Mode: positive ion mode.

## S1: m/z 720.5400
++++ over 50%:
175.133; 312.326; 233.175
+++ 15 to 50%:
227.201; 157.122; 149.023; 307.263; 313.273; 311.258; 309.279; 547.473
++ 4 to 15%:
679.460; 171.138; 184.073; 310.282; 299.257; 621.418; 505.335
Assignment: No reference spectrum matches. No formula scored well. RT = 49.3 min

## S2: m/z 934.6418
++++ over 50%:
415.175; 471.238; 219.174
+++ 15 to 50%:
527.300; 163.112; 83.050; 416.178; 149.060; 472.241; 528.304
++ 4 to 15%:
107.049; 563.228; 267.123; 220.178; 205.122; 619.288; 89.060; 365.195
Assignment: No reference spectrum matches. No formula scored well. By mass alone: 107.049 C7H7O+, 89.060 C4H9O2+, 83.050 C5H7O+. RT = 49.3 min

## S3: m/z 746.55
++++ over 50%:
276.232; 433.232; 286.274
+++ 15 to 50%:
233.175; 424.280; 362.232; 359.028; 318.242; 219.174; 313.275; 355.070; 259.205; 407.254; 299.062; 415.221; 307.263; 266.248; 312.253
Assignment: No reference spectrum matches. No formula scored well. RT = 49.3 min

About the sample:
Organism or sample type: Theonella swinhoei
Mass spectrometer: Q Exactive
Preparation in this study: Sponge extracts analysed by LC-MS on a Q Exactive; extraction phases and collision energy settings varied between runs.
Project: Theonella swinhoei (white chemotype)
